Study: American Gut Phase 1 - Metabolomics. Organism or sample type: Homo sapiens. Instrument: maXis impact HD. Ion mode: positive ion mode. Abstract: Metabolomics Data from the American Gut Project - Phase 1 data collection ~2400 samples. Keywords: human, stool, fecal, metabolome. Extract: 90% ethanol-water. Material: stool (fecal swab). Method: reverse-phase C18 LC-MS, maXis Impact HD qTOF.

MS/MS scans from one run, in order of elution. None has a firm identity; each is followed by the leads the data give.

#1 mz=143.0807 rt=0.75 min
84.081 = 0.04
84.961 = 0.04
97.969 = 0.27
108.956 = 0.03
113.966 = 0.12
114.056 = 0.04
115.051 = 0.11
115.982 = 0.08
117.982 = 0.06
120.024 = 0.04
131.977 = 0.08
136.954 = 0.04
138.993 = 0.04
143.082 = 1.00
Ion formula probably C6H11N2O2+. This scan alone may not settle the call.

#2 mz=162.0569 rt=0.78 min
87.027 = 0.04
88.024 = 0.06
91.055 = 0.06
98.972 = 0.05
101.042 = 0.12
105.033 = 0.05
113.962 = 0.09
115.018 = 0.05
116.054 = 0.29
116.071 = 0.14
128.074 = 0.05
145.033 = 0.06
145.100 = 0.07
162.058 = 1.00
By mass alone: 116.071 C5H10NO2+. Formula: undetermined. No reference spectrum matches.

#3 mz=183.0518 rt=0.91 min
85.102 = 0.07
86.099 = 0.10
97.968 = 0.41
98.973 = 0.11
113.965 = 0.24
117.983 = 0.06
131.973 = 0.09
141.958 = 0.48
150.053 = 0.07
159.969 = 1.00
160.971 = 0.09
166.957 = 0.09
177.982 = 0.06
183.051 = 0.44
Reads as inorganic or metal-containing ion.

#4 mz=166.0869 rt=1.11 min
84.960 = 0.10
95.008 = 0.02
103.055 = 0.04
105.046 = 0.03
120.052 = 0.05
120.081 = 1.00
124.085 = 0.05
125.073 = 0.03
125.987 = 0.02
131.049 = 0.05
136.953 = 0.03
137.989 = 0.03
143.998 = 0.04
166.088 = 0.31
Phenylalanine, NC(Cc1ccccc1)C(=O)O; C9H11NO2, [M+H]+. No standard was run. Likely class: Carboxylic acids and derivatives. This scan alone may not settle the call.
Peak formulas, by exact mass: 120.081 C8H10N+ phenylalanine immonium; 131.049 C9H7O+; 166.088 C9H12NO2+ precursor
Ranked candidates for C9H11NO2 [M+H]+: Phenylalanine, NC(Cc1ccccc1)C(=O)O, p=0.90; other, p=0.10

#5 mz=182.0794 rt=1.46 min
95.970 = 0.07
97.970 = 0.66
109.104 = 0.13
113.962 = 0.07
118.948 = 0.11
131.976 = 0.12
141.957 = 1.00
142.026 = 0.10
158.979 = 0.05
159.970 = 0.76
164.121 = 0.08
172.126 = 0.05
Reads as inorganic or metal-containing ion.

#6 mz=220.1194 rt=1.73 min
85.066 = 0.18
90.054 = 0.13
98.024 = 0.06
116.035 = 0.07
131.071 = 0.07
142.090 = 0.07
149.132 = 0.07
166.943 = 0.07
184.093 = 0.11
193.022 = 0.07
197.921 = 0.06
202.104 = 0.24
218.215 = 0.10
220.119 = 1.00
Ion formula probably C9H18NO5+. This scan alone may not settle the call.

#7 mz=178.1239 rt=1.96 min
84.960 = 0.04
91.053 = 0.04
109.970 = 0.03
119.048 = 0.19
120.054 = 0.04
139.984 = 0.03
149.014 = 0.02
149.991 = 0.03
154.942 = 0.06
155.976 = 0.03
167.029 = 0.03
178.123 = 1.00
Ion formula C11H16NO+; adduct and structure open. This scan alone may not settle the call.

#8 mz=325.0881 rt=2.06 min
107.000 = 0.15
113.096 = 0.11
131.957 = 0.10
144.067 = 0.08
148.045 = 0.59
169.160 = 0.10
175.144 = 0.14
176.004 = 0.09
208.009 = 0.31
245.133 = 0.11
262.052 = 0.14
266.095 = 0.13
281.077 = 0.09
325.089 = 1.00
Ion formula probably C11H21N2O5S2+. This scan alone may not settle the call.

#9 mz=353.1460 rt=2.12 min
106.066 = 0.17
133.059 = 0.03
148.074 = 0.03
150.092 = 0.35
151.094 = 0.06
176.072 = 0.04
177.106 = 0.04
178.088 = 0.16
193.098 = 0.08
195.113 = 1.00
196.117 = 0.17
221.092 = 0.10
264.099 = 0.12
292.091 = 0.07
C15H21N4O6+; most likely C15H20N4O6 as [M+H]+. No structure assigned.
Peak formulas, by exact mass: 150.092 C9H12NO+; 195.113 C10H15N2O2+; 221.092 C11H13N2O3+; 292.091 C13H14N3O5+

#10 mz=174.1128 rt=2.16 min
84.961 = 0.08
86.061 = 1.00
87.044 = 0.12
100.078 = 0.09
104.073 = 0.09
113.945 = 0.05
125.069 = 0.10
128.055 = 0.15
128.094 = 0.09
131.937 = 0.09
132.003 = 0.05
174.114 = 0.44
Ion formula probably C8H16NO3+. This scan alone may not settle the call.
Peak formulas, by exact mass: 86.061 C4H8NO+; 87.044 C4H7O2+; 174.114 C8H16NO3+ precursor

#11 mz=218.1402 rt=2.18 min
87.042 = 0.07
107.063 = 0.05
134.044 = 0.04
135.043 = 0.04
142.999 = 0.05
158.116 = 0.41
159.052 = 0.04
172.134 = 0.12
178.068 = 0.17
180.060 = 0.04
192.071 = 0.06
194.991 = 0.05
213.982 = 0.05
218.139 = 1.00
Ion formula C10H20NO4+; adduct and structure open. This scan alone may not settle the call.

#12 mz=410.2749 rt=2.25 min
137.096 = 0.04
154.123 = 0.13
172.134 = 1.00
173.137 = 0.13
By mass alone: 172.134 C9H18NO2+. Ranked ion formulas (unconfirmed): C19H40NO8+, score 0.39. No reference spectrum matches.

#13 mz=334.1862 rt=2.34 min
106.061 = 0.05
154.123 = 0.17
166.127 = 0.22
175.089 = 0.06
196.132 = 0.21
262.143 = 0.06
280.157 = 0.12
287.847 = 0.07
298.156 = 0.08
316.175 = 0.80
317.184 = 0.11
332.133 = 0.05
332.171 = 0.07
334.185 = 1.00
C15H28NO7+; most likely C15H27NO7 as [M+H]+. No structure assigned. This scan alone may not settle the call.
Peak formulas, by exact mass: 196.132 C11H18NO2+; 262.143 C15H20NO3+; 316.175 C15H26NO6+; 334.185 C15H28NO7+ precursor

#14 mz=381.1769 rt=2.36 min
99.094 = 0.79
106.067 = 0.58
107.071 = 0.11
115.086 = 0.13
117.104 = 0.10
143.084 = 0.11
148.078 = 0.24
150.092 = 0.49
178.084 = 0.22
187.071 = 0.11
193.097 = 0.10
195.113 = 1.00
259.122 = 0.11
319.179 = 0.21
Ion formula probably C17H25N4O6+. This scan alone may not settle the call.

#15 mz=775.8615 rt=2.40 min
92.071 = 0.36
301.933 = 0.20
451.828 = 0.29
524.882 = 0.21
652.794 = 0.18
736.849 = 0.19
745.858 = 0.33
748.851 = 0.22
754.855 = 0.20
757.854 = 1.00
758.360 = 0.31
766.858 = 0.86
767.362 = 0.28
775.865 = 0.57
Mass differences fit HCN to 748.851. By mass alone: 92.071 C3H10NO2+. Formula: undetermined. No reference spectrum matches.
